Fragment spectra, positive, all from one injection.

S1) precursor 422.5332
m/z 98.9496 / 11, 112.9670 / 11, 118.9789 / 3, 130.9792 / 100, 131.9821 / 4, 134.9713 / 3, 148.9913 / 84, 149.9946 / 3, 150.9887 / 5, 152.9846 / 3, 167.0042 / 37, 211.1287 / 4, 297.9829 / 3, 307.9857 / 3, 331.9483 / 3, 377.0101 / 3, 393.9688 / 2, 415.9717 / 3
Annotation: Reads as inorganic or metal-containing ion. Estimated probability 0.80. tR 4.1 min.

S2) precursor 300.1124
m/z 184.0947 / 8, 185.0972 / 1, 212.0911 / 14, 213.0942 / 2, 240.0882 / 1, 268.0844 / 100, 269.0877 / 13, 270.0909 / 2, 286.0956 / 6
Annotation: Candidate ion formulas, none certain: C10H22NO7S+ 0.16. tR 4.2 min.

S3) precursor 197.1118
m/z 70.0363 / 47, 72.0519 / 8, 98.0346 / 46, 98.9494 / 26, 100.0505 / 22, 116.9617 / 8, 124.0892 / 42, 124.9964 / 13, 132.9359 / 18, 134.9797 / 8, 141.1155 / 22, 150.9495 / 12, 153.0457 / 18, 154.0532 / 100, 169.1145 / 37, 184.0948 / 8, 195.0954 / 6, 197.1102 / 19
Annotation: Unknown. tR 4.2 min.

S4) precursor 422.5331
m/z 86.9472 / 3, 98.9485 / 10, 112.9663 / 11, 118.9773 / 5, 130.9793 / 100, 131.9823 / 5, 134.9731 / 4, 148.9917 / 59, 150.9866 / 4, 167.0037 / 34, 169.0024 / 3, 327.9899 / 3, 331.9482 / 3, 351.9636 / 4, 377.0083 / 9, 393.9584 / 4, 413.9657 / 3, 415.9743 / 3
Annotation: Reads as inorganic or metal-containing ion. Estimated probability 0.80. tR 4.6 min.

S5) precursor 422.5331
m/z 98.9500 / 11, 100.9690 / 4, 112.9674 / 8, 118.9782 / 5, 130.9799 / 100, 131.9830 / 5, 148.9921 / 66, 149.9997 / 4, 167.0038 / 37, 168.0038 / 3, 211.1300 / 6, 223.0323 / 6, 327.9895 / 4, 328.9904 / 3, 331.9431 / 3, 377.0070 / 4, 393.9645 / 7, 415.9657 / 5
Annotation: Reads as inorganic or metal-containing ion. Estimated probability 0.80. tR 4.7 min.

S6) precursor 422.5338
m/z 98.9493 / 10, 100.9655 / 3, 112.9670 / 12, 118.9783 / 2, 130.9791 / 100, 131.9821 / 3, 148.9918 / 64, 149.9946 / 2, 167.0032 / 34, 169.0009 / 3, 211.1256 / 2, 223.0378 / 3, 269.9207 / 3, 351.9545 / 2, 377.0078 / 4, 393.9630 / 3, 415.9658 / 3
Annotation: Reads as inorganic or metal-containing ion. Estimated probability 0.80. tR 4.7 min.

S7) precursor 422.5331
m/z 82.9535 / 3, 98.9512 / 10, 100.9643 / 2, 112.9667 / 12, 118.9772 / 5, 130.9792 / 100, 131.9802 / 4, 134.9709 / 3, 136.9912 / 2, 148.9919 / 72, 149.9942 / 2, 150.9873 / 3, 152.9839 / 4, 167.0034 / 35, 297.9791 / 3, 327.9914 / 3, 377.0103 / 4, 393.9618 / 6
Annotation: Reads as inorganic or metal-containing ion. Estimated probability 0.80. tR 4.7 min.

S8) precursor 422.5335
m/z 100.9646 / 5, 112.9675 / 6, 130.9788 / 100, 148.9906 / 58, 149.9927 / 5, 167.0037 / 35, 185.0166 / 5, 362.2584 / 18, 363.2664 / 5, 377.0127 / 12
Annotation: Reads as inorganic or metal-containing ion. Estimated probability 0.80. tR 5.3 min.

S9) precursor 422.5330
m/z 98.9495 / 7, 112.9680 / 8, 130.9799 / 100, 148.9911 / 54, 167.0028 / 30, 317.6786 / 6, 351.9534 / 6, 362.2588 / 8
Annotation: Reads as inorganic or metal-containing ion. Estimated probability 0.80. tR 5.4 min.

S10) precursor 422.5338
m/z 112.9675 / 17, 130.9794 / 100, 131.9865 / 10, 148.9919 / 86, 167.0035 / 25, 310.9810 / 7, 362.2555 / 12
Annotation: Reads as inorganic or metal-containing ion. Estimated probability 0.80. tR 5.4 min.

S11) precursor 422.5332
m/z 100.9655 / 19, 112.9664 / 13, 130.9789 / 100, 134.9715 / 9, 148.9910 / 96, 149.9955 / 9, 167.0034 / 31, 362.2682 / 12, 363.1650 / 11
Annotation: Reads as inorganic or metal-containing ion. Estimated probability 0.80. tR 5.4 min.

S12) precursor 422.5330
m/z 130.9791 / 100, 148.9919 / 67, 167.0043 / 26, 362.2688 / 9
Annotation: Reads as inorganic or metal-containing ion. A better scan would help confirm this. Estimated probability 0.74. tR 5.5 min.

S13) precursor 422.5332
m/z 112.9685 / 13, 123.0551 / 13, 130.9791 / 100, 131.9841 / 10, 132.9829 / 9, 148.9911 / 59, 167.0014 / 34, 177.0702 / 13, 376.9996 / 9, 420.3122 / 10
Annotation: Reads as inorganic or metal-containing ion. Estimated probability 0.80. tR 5.5 min.

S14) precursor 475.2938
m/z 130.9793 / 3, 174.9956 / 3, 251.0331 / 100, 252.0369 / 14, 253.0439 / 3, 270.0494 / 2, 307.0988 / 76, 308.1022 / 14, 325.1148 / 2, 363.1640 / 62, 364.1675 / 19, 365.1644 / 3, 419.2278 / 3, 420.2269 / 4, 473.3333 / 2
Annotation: Tentative composition C26H35N8O+. This ion alone may not settle the call. tR 5.6 min.

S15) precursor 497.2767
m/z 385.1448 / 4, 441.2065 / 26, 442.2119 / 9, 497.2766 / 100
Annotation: Tentative composition C26H34N8NaO+. A better scan would help confirm this. tR 5.7 min.

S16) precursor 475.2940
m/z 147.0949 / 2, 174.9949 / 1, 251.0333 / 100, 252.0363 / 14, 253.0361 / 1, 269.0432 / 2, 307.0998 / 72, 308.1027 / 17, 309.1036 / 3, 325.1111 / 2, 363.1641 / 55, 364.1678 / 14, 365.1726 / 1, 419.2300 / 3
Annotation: Tentative composition C26H35N8O+. This ion alone may not settle the call. tR 5.7 min.

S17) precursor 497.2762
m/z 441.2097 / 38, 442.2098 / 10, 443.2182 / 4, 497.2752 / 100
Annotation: Tentative composition C26H34N8NaO+. A better scan would help confirm this. tR 5.7 min.

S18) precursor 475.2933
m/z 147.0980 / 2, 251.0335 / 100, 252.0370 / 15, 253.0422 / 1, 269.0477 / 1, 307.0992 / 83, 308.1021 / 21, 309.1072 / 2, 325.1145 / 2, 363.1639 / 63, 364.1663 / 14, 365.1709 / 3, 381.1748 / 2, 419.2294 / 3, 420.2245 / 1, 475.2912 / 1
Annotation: Tentative composition C26H35N8O+. This ion alone may not settle the call. Much of the strong signal is not assigned to this ion. tR 5.7 min.

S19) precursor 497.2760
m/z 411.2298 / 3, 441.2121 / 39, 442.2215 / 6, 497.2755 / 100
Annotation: Tentative composition C26H34N8NaO+. A better scan would help confirm this. Estimated probability 0.78. tR 5.7 min.
Assigned peaks: 411.2298 C25H27N6+ (loss of CH7N2NaO); 441.2121 C22H26N8NaO+ (loss of C4H8); 442.2215 C22H27N8NaO+•; 497.2755 precursor

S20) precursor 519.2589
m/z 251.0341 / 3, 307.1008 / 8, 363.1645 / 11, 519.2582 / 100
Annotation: Tentative composition C27H36N4NaO5+. This ion alone may not settle the call. Estimated probability 0.70. tR 5.8 min.
Assigned peaks: 307.1008 C11H16N4NaO5+; 363.1645 C15H24N4NaO5+ (loss of C12H12); 519.2582 precursor

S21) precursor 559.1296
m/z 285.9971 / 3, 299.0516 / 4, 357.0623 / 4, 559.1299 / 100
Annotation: Tentative composition C26H25ClN6NaO3S+. A better scan would help confirm this. Estimated probability 0.69. tR 6.2 min.
Possible structures for C26H25ClN6O3S [M+Na]+ (probability): N#CCCN(C1CCCC1)S(=O)(=O)c1ccc(Nc2ncc3c(n2)-c2ccc(Cl)cc2NC(=O)C3)cc1, p=8%; [C-]#[N+]CCN(C1CCCC1)S(=O)(=O)c1ccc(Nc2ncc3c(n2)-c2ccc(Cl)cc2NC(=O)C3)cc1, p=3%; none of these, p=89%
Assigned peaks: 299.0516 C20H11OS+; 559.1299 precursor

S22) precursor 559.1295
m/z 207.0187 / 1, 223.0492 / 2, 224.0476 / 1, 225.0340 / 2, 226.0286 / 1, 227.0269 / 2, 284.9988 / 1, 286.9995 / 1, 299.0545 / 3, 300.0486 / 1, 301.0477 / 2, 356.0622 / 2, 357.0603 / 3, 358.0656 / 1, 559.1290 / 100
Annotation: Tentative composition C26H25ClN6NaO3S+. A better scan would help confirm this. Estimated probability 0.69. tR 6.2 min.
Possible structures for C26H25ClN6O3S [M+Na]+ (probability): N#CCCN(C1CCCC1)S(=O)(=O)c1ccc(Nc2ncc3c(n2)-c2ccc(Cl)cc2NC(=O)C3)cc1, p=8%; [C-]#[N+]CCN(C1CCCC1)S(=O)(=O)c1ccc(Nc2ncc3c(n2)-c2ccc(Cl)cc2NC(=O)C3)cc1, p=3%; none of these, p=89%
Assigned peaks: 299.0545 C15H8N4NaO2+; 356.0622 C18H15ClN3OS+; 559.1290 precursor

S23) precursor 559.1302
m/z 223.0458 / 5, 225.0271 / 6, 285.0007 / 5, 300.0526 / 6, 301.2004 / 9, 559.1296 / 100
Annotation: Tentative composition C26H25ClN6NaO3S+. A better scan would help confirm this. Estimated probability 0.69. tR 6.2 min.
Possible structures for C26H25ClN6O3S [M+Na]+ (probability): N#CCCN(C1CCCC1)S(=O)(=O)c1ccc(Nc2ncc3c(n2)-c2ccc(Cl)cc2NC(=O)C3)cc1, p=8%; [C-]#[N+]CCN(C1CCCC1)S(=O)(=O)c1ccc(Nc2ncc3c(n2)-c2ccc(Cl)cc2NC(=O)C3)cc1, p=3%; none of these, p=89%

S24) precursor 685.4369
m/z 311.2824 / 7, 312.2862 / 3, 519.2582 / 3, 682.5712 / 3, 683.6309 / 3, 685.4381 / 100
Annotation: Tentative composition C42H63NaO4P+. A better scan would help confirm this. tR 6.6 min.

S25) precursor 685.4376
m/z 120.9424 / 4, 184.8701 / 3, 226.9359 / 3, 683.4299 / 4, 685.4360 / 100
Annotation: Tentative composition C42H63NaO4P+. A better scan would help confirm this. tR 6.7 min.

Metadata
Mass spectrometer: impact HD
Run type: pooled QC
Project: Human Skin Microbiome Isolates
